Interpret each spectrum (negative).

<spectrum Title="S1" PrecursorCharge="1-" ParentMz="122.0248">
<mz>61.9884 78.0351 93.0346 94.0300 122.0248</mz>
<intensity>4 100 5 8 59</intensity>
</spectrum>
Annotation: Neutral losses: CO2 to 78.0351. Candidate ion formulas, none certain: C6H4NO2-, score 0.70. If right, neutral C6H5NO2, [M-H]-. If C6H4NO2-: main product ions: 94.0300 C5H4NO-, 78.0351 C5H4N-. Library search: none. RT 3.0 min. Collision energy 40.

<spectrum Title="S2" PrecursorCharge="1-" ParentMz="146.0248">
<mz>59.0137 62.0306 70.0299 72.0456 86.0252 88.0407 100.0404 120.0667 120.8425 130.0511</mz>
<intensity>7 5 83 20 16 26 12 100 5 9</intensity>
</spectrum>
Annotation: Small ions: 72.0456 C3H6NO-, 70.0299 C3H4NO-. No confident formula. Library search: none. RT 3.4 min. Collision energy 40.

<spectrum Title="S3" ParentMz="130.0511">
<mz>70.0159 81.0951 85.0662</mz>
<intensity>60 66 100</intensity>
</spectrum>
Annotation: Best ion formula, uncertain: C5H8NO3-. The spectrum may be mixed. RT 4.5 min. Collision energy 40.

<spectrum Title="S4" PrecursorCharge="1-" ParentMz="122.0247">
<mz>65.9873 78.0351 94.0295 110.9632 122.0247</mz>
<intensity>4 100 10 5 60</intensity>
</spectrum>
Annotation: Neutral losses: CO to 94.0295, CO2 to 78.0351. Candidate ion formulas, none certain: C6H4NO2-, score 0.89. If right, neutral C6H5NO2, [M-H]-. If C6H4NO2-: fragment formulas: 94.0295 C5H4NO-, 78.0351 C5H4N-. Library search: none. RT 5.6 min. Collision energy 40.

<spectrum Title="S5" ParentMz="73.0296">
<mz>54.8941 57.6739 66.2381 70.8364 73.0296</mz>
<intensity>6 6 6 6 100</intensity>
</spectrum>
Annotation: The ion is C3H5O2-. May be an in-source fragment. RT 6.1 min. Collision energy 40.

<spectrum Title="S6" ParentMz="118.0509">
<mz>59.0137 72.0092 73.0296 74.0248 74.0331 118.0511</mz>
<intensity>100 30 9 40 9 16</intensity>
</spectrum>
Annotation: [M-H]- of C4H9NO3; best candidate, uncertain: threonine, CC(O)C(N)C(=O)O. Class: Carboxylic acids and derivatives. RT 6.5 min. Collision energy 40.
Ranked candidates for C4H9NO3 [M-H]-: threonine, CC(O)C(N)C(=O)O 0.64; other 0.36
Annotated peaks: 59.0137: C2H3O2-; 72.0092: C2H2NO2-; 73.0296: C3H5O2-; 74.0248: C2H4NO2-; 118.0511: C4H8NO3- (precursor)

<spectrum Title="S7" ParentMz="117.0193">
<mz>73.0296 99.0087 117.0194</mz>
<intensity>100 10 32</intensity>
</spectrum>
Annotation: Likely Succinic acid, O=C(O)CCC(=O)O (C4H6O4, [M-H]-). RT 6.7 min. Collision energy 40.
Ranked candidates for C4H6O4 [M-H]-: Succinic acid, O=C(O)CCC(=O)O 0.78; other 0.22
Annotated peaks: 73.0296: C3H5O2-; 99.0087: C4H3O3-; 117.0194: C4H5O4- (precursor)

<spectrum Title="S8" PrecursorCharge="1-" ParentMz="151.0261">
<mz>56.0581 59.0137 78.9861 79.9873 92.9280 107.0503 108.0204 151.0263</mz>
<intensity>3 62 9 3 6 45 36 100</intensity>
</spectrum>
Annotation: Best ion formula, uncertain: C5H3N4O2-. The spectrum may be mixed. RT 6.9 min. Collision energy 40.

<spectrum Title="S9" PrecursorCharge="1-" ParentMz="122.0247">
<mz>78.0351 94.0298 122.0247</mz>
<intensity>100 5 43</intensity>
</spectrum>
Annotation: [M-H]- of C6H5NO2; best candidate, uncertain: nicotinic acid, O=C(O)c1cccnc1. RT 7.2 min. Collision energy 40.
Ranked candidates for C6H5NO2 [M-H]-: nicotinic acid, O=C(O)c1cccnc1 0.52; Isonicotinic acid, O=C(O)c1ccncc1 0.08; other 0.40
Annotated peaks: 78.0351: C5H4N-; 94.0298: C5H4NO-; 122.0247: C6H4NO2- (precursor)

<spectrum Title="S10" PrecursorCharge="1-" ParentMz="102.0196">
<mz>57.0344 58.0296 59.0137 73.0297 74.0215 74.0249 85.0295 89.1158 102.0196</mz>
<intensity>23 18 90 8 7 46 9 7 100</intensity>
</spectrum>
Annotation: [M-H]- of C3H5NO3; best candidate, uncertain: N-formylglycine, O=CNCC(=O)O. Class: Carboxylic acids and derivatives. RT 8.7 min. Collision energy 40.
Ranked candidates for C3H5NO3 [M-H]-: N-formylglycine, O=CNCC(=O)O 0.66; other 0.34
Annotated peaks: 58.0296: C2H4NO-; 59.0137: C2H3O2-; 74.0249: C2H4NO2-; 102.0196: C3H4NO3- (precursor)

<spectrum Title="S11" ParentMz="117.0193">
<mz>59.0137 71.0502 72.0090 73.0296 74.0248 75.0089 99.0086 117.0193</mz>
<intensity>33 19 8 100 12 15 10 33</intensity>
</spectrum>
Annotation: [M-H]- of C4H6O4; best candidate, uncertain: Succinic acid, O=C(O)CCC(=O)O. The spectrum may be mixed. RT 16.3 min. Collision energy 40.
Ranked candidates for C4H6O4 [M-H]-: Succinic acid, O=C(O)CCC(=O)O 0.56; other 0.44
Annotated peaks: 59.0137: C2H3O2-; 73.0296: C3H5O2-; 75.0089: C2H3O3-; 99.0086: C4H3O3-; 117.0193: C4H5O4- (precursor)

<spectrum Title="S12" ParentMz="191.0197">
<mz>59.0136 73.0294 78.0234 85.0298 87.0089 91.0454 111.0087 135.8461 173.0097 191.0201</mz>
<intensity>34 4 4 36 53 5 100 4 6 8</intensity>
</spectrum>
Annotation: Likely Citric acid, O=C(O)CC(O)(CC(=O)O)C(=O)O (C6H8O7, [M-H]-). Class: Carboxylic acids and derivatives. RT 17.9 min. Collision energy 40.
Ranked candidates for C6H8O7 [M-H]-: Citric acid, O=C(O)CC(O)(CC(=O)O)C(=O)O 0.79; other 0.21
Annotated peaks: 59.0136: C2H3O2- acetate or sugar cross-ring ion; 73.0294: C3H5O2-; 85.0298: C4H5O2-; 87.0089: C3H3O3-; 111.0087: C5H3O3-; 173.0097: C6H5O6-; 191.0201: C6H7O7- (precursor)

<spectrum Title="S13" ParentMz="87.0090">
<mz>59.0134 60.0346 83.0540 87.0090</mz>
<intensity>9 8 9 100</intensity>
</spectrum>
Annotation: Best ion formula, uncertain: C3H3O3-. RT 20.7 min. Collision energy 40.

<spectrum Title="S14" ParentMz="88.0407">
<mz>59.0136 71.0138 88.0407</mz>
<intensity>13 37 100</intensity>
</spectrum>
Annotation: Tentatively Alanine, CC(N)C(=O)O or a related isomer (C3H7NO2, [M-H]-). Class: Carboxylic acids and derivatives. RT 21.2 min. Collision energy 40.
Ranked candidates for C3H7NO2 [M-H]-: Alanine, CC(N)C(=O)O 0.41; beta-Alanine, NCCC(=O)O 0.06; other 0.53
Annotated peaks: 59.0136: C2H3O2-; 71.0138: C3H3O2-; 88.0407: C3H6NO2- (precursor)

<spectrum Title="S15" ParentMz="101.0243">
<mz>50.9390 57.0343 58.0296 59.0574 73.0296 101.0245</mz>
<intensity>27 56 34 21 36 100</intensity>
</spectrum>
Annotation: Tentatively 2-Oxobutyric acid, CCC(=O)C(=O)O or a related isomer (C4H6O3, [M-H]-). RT 21.3 min. Collision energy 40.
Ranked candidates for C4H6O3 [M-H]-: 2-Oxobutyric acid, CCC(=O)C(=O)O 0.38; Succinic acid semialdehyde, O=CCCC(=O)O 0.07; 2-hydroxy-2-butenoic acid, CC=C(O)C(=O)O 0.07; other 0.48
Annotated peaks: 57.0343: C3H5O-; 73.0296: C3H5O2-; 101.0245: C4H5O3- (precursor)

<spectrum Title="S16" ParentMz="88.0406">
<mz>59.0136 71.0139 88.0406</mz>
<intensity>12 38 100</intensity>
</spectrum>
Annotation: Tentatively Alanine, CC(N)C(=O)O or a related isomer (C3H7NO2, [M-H]-). Class: Carboxylic acids and derivatives. RT 22.3 min. Collision energy 40.
Ranked candidates for C3H7NO2 [M-H]-: Alanine, CC(N)C(=O)O 0.41; beta-Alanine, NCCC(=O)O 0.06; other 0.53
Annotated peaks: 59.0136: C2H3O2-; 71.0139: C3H3O2-; 88.0406: C3H6NO2- (precursor)

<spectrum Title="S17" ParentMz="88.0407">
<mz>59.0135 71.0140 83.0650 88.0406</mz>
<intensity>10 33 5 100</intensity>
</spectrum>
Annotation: Best ion formula, uncertain: C3H6NO2-. RT 23.6 min. Collision energy 40.
Ranked candidates for C3H7NO2 [M-H]-: 3-amino-2-hydroxypropanal, NCC(O)C=O (in silico) 0.07; Alanine, CC(N)C(=O)O 0.05; beta-Alanine, NCCC(=O)O 0.04; other 0.84
Annotated peaks: 59.0135: C2H3O2-; 71.0140: C3H3O2-; 88.0406: C3H6NO2- (precursor)

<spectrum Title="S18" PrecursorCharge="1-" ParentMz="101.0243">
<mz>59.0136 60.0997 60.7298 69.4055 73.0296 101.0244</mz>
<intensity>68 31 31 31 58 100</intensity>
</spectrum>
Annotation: C4H5O3-; most likely C4H6O3 as [M-H]-. No structure assigned. A better scan would help confirm this. RT 24.4 min. Collision energy 40.
Ranked candidates for C4H6O3 [M-H]-: Acetic anhydride, CC(=O)OC(C)=O 0.09; 2-methylprop-2-eneperoxoic acid, C=C(C)C(=O)OO 0.05; other 0.86
Annotated peaks: 59.0136: C2H3O2-; 73.0296: C3H5O2-; 101.0244: C4H5O3- (precursor)

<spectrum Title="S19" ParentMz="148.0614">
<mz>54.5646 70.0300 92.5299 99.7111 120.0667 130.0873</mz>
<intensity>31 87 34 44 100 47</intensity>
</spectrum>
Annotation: The ion is C5H10NO4-. The spectrum may be mixed. RT 24.6 min. Collision energy 40.
Annotated peaks: 70.0300: C3H4NO-; 120.0667: C4H10NO3-

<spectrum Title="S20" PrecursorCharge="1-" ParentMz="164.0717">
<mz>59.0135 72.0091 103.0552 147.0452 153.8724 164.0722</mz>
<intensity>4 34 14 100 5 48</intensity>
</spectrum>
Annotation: Likely Phenylalanine, NC(Cc1ccccc1)C(=O)O (C9H11NO2, [M-H]-). Class: Carboxylic acids and derivatives. RT 24.8 min. Collision energy 40.
Ranked candidates for C9H11NO2 [M-H]-: Phenylalanine, NC(Cc1ccccc1)C(=O)O 0.74; other 0.26
Annotated peaks: 59.0135: C2H3O2- acetate or sugar cross-ring ion; 72.0091: C2H2NO2-; 103.0552: C8H7-; 147.0452: C9H7O2-; 164.0722: C9H10NO2- (precursor)

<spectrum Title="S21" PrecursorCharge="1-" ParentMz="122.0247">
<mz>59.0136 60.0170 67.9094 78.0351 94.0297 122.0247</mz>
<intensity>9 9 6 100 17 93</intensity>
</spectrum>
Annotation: Neutral losses: CO to 94.0297, CO2 to 78.0351. Candidate ion formulas, none certain: C6H4NO2-, score 0.85. If right, neutral C6H5NO2, [M-H]-. If C6H4NO2-: fragment formulas: 94.0297 C5H4NO-, 78.0351 C5H4N-. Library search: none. RT 24.9 min. Collision energy 40.

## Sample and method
Sample origin: Mus musculus
Instrument: Thermo Q Exactive Orbitrap
Preparation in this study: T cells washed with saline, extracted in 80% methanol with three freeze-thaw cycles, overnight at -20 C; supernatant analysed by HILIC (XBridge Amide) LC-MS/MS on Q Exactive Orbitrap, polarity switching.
Material: T cells
Extract: 80% methanol
Run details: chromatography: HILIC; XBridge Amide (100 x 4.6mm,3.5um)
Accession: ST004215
